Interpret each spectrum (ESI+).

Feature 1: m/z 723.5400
146.9818 (9, C2H5NaO4P+), 500.4823 (1), 518.4931 (3), 540.4747 (99), 541.4766 (4), 664.4670 (100, C36H68NNaO6P+ loss of C3H9N), 665.4706 (5), 723.5410 (24, precursor)
Tentatively the lipid SM 34:2;O2 (C39H77N2O6P, [M+Na]+). Confidence 0.55. Observed at 981 s.

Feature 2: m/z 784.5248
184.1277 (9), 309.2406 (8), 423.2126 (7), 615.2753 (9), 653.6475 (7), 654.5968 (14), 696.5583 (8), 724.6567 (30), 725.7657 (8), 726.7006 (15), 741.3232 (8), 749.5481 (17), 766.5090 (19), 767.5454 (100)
Tentative composition C46H75NO7P+. This scan alone may not settle the call. Much of the strong signal is not assigned to this ion. Observed at 875 s.

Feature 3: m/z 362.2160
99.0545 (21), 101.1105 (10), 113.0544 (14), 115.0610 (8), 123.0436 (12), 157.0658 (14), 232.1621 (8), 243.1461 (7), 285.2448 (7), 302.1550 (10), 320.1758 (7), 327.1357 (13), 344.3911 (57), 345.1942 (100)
Composition C17H32NO7+; not identified further. This scan alone may not settle the call. Observed at 903 s.

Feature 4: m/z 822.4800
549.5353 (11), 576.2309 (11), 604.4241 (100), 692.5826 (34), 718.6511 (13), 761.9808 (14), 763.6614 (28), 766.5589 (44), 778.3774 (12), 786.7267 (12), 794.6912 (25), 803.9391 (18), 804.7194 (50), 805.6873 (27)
Tentative composition C48H69KN3O6+. This ion alone may not settle the call. Observed at 882 s.

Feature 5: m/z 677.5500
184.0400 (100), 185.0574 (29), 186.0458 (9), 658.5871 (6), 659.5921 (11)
Reads as inorganic or metal-containing ion. This scan alone may not settle the call. Confidence 0.78. Observed at 959 s.

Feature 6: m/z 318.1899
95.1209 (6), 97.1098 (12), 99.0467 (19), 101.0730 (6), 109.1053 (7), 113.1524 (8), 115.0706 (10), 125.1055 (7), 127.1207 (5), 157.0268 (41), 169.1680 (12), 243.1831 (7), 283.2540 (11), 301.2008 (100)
Composition C15H28NO6+; not identified further. This scan alone may not settle the call. Much of the strong signal is not assigned to this ion. Observed at 934 s.

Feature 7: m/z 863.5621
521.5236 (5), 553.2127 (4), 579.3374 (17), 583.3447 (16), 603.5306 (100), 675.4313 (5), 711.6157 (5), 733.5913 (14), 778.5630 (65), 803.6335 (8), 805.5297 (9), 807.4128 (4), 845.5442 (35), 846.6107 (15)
Tentative composition C45H84O13P+. Observed at 1037 s.

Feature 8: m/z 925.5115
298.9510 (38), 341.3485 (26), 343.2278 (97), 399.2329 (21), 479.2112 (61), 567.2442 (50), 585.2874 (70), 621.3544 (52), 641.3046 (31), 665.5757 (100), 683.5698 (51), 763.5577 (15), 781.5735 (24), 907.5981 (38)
Tentative composition C48H77O17+. Observed at 1025 s.

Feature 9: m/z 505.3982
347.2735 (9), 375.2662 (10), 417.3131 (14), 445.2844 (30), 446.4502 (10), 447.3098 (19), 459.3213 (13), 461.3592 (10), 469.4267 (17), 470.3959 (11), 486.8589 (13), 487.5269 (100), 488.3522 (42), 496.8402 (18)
Tentative composition C30H53N2O4+. This scan alone may not settle the call. Observed at 966 s.

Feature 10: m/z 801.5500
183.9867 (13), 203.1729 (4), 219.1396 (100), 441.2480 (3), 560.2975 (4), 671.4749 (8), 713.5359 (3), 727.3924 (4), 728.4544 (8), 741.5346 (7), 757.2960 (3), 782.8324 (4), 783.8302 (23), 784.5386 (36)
Tentative composition C48H73N4O6+. This scan alone may not settle the call. Observed at 891 s.

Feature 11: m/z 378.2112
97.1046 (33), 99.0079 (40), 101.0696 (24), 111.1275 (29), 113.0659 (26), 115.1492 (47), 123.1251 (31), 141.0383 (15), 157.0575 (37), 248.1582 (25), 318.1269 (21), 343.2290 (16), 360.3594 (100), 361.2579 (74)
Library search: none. No confident formula. By mass alone: 99.0079 C4H3O3+. Observed at 940 s.

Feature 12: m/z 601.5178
93.0695 (11, C7H9+), 95.0852 (43, C7H11+), 97.1008 (14, C7H13+), 107.0852 (11, C8H11+), 109.1009 (28, C8H13+), 121.1010 (24, C9H13+), 123.1166 (17, C9H15+), 135.1167 (24, C10H15+), 137.1324 (9, C10H17+), 149.1324 (13, C11H17+), 163.1481 (8, C12H19+), 263.2366 (16, C18H31O+), 265.2522 (20, C18H33O+), 601.5179 (100, precursor)
C39H69O4+; most likely C39H70O5 as [M+H-H2O]+. No structure assigned. Confidence 0.84. Observed at 921 s.

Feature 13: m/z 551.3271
327.0771 (3), 383.1399 (28, C22H24O4P+), 439.2022 (100, C26H32O4P+), 495.2650 (16, C30H40O4P+ loss of C4H8)
Tentatively bis(2,4-ditert-butylphenyl) phenyl phosphate, CC(C)(C)c1ccc(OP(=O)(Oc2ccccc2)Oc2ccc(C(C)(C)C)cc2C(C)(C)C)c(C(C)(C)C)c1 (C34H47O4P, [M+H]+). Likely class: Organic phosphoric acids and derivatives. Confidence 0.55. Observed at 917 s.
Chance of each structure for C34H47O4P [M+H]+: 55% bis(2,4-ditert-butylphenyl) phenyl phosphate, CC(C)(C)c1ccc(OP(=O)(Oc2ccccc2)Oc2ccc(C(C)(C)C)cc2C(C)(C)C)c(C(C)(C)C)c1 | 45% not listed

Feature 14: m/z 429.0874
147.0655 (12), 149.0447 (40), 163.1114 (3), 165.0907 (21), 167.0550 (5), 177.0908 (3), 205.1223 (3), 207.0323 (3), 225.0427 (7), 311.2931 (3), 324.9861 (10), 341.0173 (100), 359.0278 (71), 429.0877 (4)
Reads as siloxane background ion. Confidence 0.95. Observed at 991 s.

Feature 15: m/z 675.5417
184.0286 (100, C8H9O3P+•), 545.3454 (2), 615.2844 (1), 617.2106 (2), 657.5584 (14), 658.5231 (3)
Composition C37H76N2O6P+; not identified further. This scan alone may not settle the call. Confidence 0.90. Observed at 980 s.

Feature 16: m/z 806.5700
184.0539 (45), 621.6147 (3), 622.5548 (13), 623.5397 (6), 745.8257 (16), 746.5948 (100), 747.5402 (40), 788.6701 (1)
Tentative composition C46H81NO8P+. Observed at 1069 s.

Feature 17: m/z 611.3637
443.1768 (17, C28H28O3P+), 499.2396 (100, C32H36O3P+), 555.3024 (19, C36H44O3P+ loss of C4H8), 611.3649 (1, precursor)
Tentative composition C40H52O3P+. Likely class: Benzene and substituted derivatives. Confidence 0.66. Observed at 994 s.
Chance of each structure for C40H51O3P [M+H]+: 10% CC(C)(C)c1ccc(OP(Oc2ccc(-c3ccccc3)cc2)Oc2ccc(C(C)(C)C)cc2C(C)(C)C)c(C(C)(C)C)c1 (in silico) | 90% not listed

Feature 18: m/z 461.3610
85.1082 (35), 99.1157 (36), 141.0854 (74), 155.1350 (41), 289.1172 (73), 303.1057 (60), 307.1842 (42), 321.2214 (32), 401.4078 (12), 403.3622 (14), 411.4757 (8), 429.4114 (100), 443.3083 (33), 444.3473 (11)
Tentative composition C29H49O4+. This scan alone may not settle the call. Much of the strong signal is not assigned to this ion. Observed at 976 s.

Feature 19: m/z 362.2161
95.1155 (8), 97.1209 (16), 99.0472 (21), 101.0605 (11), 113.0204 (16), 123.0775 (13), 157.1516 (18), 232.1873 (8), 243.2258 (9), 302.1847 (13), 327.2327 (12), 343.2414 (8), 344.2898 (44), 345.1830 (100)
Composition C17H32NO7+; not identified further. This scan alone may not settle the call. Observed at 942 s.

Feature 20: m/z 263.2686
104.9919 (9), 121.1006 (2), 123.0803 (3), 132.1380 (100, C7H18NO+), 137.0961 (2), 146.1533 (2), 203.1068 (2), 205.0843 (2), 217.1219 (2), 217.1581 (3), 245.1162 (3), 245.1527 (5), 245.1904 (2), 245.2265 (3)
Tentative composition C14H35N2O2+. Confidence 0.74. Observed at 931 s.

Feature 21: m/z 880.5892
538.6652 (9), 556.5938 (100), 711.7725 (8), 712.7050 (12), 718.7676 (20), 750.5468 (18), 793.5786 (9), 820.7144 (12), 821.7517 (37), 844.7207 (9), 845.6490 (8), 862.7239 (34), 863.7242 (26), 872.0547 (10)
Tentative composition C45H87NO13P+. This scan alone may not settle the call. Observed at 1035 s.

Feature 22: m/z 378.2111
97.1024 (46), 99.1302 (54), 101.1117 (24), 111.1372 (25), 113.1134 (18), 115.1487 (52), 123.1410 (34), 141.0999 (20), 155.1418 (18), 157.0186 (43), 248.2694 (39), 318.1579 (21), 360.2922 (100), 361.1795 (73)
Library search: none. No confident formula. Observed at 916 s.

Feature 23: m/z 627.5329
91.0538 (19, C7H7+), 93.0694 (11, C7H9+), 95.0851 (30, C7H11+), 97.1008 (9, C7H13+), 105.0695 (15, C8H9+), 109.1009 (17, C8H13+), 119.0852 (23, C9H11+), 121.1009 (8, C9H13+), 123.1166 (10, C9H15+), 133.1009 (18, C10H13+), 203.1790 (20, C15H23+), 341.3044 (100, C21H41O3+), 395.3151 (9, C24H43O4+), 627.5333 (39, precursor)
Tentative composition C41H71O4+. Observed at 1032 s.

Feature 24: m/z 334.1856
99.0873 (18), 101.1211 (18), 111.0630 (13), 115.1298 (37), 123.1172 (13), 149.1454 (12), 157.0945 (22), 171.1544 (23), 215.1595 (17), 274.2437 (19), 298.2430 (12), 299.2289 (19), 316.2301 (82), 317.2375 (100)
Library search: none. No confident formula. By mass alone: 123.1172 C9H15+. Observed at 1053 s.

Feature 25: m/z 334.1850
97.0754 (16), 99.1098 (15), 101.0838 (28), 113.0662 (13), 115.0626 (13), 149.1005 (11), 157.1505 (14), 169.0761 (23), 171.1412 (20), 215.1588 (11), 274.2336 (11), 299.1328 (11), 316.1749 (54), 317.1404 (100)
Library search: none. No confident formula. Neutral losses: H2O to 316.1749. By mass alone: 97.0754 C5H9N2+. Observed at 941 s.

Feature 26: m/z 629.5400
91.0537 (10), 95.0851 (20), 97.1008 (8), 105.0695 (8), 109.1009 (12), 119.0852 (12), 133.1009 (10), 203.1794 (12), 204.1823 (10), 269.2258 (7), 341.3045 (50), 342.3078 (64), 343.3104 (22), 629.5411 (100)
Tentative composition C41H71O4+. Likely class: Glycerolipids. What was isolated is the M+2 isotope of that ion. Confidence 0.82. Observed at 1020 s.

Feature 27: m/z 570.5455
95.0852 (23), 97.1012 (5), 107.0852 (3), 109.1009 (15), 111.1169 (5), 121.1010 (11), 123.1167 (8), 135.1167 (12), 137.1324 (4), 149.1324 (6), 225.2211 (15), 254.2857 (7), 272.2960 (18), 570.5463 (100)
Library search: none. No confident formula. By mass alone: 149.1324 C11H17+, 137.1324 C10H17+, 135.1167 C10H15+, 123.1167 C9H15+, 121.1010 C9H13+, 111.1169 C8H15+, 109.1009 C8H13+, 107.0852 C8H11+, 97.1012 C7H13+, 95.0852 C7H11+. Observed at 949 s.

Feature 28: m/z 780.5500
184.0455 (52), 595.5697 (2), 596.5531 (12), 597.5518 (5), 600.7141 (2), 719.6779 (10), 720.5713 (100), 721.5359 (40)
Tentative composition C44H79NO8P+. This scan alone may not settle the call. Observed at 1061 s.

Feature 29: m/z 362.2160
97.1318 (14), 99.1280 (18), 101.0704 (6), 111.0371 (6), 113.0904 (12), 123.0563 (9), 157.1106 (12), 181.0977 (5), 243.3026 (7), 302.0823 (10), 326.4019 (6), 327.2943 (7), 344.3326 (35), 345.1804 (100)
Composition C17H32NO7+; not identified further. This scan alone may not settle the call. Observed at 981 s.

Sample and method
Species: Homo sapiens
MS platform: LTQ Velos ETD
Preparation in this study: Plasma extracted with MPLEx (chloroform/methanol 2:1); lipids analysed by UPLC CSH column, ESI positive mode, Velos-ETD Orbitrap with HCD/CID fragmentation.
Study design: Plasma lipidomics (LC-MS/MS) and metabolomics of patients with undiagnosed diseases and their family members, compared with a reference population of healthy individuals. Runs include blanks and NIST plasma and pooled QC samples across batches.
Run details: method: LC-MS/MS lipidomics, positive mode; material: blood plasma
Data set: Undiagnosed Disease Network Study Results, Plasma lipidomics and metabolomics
